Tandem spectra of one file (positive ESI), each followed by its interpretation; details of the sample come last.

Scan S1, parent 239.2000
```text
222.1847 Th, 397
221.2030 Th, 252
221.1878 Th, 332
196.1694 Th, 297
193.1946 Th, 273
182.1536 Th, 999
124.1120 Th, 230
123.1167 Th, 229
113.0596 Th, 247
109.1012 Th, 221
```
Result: Ion C15H27O2+, likely [M+H]+ of C15H26O2; structure open. Retention time: 968 s.

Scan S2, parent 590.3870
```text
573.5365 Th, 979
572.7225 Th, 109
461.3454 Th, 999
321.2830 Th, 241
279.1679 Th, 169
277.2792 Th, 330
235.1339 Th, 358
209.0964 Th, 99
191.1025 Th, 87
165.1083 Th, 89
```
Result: Composition C30H56NO10+; not identified further. A better scan would help confirm this. Retention time: 978 s.

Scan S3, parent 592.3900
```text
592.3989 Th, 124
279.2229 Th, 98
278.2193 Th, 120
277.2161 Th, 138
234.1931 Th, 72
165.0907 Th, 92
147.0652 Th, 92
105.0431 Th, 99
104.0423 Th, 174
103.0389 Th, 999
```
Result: Ion C30H56NO10+, likely [M+NH4]+ of C30H52O10; structure open. What was isolated is the M+2 isotope of that ion. Confidence 0.71. Retention time: 986 s.

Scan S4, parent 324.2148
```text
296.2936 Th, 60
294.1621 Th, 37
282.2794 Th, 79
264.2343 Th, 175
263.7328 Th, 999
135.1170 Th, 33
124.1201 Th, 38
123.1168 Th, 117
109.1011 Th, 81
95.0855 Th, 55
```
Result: By mass alone: 123.1168 C9H15+, 109.1011 C8H13+, 95.0855 C7H11+. Retention time: 974 s.

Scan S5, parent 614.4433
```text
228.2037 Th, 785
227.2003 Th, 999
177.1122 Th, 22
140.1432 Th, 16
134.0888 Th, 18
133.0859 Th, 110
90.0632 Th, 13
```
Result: [M+NH4]+ of C30H60O11; a weak lead is CCCCCCCCCCCC(=O)OCCOCCOCCOCCOCCOCCOCCOCCOCCO or something close to it. Confidence 0.61. Retention time: 963 s.
Peak formulas, by exact mass: 227.2003 C14H27O2+; 133.0859 C6H13O3+
Ranked candidates for C30H60O11 [M+NH4]+: CCCCCCCCCCCC(=O)OCCOCCOCCOCCOCCOCCOCCOCCOCCO: 0.61; not listed: 0.39

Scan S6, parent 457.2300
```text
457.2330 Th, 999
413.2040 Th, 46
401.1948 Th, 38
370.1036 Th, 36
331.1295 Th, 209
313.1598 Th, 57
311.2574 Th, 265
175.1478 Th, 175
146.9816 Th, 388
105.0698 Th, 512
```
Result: By mass alone: 105.0698 C8H9+. Retention time: 969 s.

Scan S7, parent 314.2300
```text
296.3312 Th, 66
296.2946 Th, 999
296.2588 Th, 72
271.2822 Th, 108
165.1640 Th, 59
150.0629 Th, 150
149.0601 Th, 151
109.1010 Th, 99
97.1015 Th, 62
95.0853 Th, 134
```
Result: By mass alone: 109.1010 C8H13+, 97.1015 C7H13+, 95.0853 C7H11+. Retention time: 979 s.

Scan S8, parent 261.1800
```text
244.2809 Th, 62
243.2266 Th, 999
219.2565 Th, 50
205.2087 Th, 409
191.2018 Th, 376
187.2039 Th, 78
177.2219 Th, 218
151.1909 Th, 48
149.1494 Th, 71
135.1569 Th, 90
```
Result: Best ion formula, uncertain: C15H26NaO2+. This ion alone may not settle the call. Much of the strong signal is not assigned to this ion. Retention time: 975 s.

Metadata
Source: Homo sapiens
MS platform: LTQ Orbitrap Velos
Method: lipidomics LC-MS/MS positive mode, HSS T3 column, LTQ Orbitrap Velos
Material: primary human airway epithelial cells
Time: 48 h
Treatment: mock infection
Project: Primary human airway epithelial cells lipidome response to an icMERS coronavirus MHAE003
